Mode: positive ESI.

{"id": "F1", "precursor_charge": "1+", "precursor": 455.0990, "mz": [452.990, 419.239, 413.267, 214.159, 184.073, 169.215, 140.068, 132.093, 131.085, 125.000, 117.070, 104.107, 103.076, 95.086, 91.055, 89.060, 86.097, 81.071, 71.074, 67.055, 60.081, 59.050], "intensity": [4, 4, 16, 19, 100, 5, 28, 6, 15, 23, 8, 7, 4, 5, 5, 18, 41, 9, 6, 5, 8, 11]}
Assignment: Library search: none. Formula: undetermined. Fragments with one fitting formula: 117.070 C9H9+, 104.107 C5H14NO+, 95.086 C7H11+, 91.055 C7H7+, 89.060 C4H9O2+, 86.097 C5H12N+, 81.071 C6H9+, 67.055 C5H7+, 60.081 C3H10N+, 59.050 C3H7O+. Often a marker: 89.060 (polyethylene glycol unit); isomers are possible. Retention 361 s.

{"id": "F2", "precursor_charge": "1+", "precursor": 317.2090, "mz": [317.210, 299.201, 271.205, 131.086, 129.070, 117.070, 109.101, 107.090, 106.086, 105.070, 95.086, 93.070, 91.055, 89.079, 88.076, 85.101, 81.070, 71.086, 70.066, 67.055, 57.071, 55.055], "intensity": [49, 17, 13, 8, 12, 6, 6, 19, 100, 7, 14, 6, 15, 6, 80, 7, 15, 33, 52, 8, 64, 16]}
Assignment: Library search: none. Tentative formulas, best first: C15H29N2O5+, score 0.12. Losses from the precursor: H2O to 299.201, CH2O2 to 271.205. Fragments with one fitting formula: 131.086 C10H11+, 129.070 C10H9+, 117.070 C9H9+, 109.101 C8H13+, 106.086 C4H12NO2+, 105.070 C8H9+, 95.086 C7H11+, 93.070 C7H9+, 91.055 C7H7+, 88.076 C4H10NO+, 85.101 C6H13+, 81.070 C6H9+, 71.086 C5H11+, 70.066 C4H8N+, 67.055 C5H7+, 57.071 C4H9+, 55.055 C4H7+. Often a marker: 70.066 (proline immonium); isomers are possible. Retention 362 s.

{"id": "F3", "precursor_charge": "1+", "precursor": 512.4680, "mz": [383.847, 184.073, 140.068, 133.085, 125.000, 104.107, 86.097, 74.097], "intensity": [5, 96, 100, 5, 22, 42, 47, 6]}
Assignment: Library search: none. Formula: undetermined. Fragments with one fitting formula: 104.107 C5H14NO+, 86.097 C5H12N+, 74.097 C4H12N+. Often a marker: 104.107 (choline); isomers are possible. Retention 361 s.

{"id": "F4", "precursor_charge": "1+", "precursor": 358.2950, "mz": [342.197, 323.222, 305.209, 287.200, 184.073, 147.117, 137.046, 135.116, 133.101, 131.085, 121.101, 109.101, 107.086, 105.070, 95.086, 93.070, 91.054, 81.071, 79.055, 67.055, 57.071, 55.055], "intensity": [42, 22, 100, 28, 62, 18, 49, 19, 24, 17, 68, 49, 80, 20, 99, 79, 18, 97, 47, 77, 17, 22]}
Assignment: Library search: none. Formula: undetermined. Fragments with one fitting formula: 133.101 C10H13+, 121.101 C9H13+, 109.101 C8H13+, 107.086 C8H11+, 105.070 C8H9+, 95.086 C7H11+, 93.070 C7H9+, 91.054 C7H7+, 81.071 C6H9+, 79.055 C6H7+, 67.055 C5H7+, 57.071 C4H9+, 55.055 C4H7+. Often a marker: 91.054 (benzyl or tropylium); isomers are possible. Retention 362 s.

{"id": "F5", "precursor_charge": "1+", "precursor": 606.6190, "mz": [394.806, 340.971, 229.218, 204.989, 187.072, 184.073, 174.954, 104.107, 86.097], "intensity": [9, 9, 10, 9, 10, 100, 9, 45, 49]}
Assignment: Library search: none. Formula: undetermined. Fragments with one fitting formula: 104.107 C5H14NO+, 86.097 C5H12N+. Often a marker: 104.107 (choline); isomers are possible. Retention 361 s.

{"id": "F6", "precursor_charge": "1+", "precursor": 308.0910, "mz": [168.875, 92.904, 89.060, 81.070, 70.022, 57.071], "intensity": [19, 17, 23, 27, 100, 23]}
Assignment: Tentative composition C16H15NNaO4+. This ion alone may not settle the call. Retention 362 s.

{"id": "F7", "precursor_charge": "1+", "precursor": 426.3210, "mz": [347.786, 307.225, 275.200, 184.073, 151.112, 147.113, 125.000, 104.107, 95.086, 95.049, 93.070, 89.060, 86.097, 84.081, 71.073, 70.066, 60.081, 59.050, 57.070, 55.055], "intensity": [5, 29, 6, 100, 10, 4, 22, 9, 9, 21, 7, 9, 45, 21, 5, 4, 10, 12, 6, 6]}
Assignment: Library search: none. Formula: undetermined. Fragments with one fitting formula: 104.107 C5H14NO+, 95.086 C7H11+, 93.070 C7H9+, 89.060 C4H9O2+, 86.097 C5H12N+, 84.081 C5H10N+, 60.081 C3H10N+, 59.050 C3H7O+, 57.070 C4H9+, 55.055 C4H7+. Often a marker: 84.081 (lysine or pipecolate immonium); isomers are possible. Retention 362 s.

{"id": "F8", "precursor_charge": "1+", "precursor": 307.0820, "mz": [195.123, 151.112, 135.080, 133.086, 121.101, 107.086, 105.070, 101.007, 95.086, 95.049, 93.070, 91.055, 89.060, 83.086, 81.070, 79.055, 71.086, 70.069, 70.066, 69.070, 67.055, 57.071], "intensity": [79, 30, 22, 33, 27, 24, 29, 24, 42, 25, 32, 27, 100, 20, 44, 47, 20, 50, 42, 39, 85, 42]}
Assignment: Tentative composition C16H11N4O3+. This spectrum alone may not be enough to confirm it. Retention 362 s.

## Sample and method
MS platform: Q Exactive
Preparation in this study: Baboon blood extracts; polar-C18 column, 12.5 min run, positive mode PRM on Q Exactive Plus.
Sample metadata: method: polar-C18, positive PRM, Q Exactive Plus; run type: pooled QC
Project: Massive UTEP BB Pos PRM 04192019
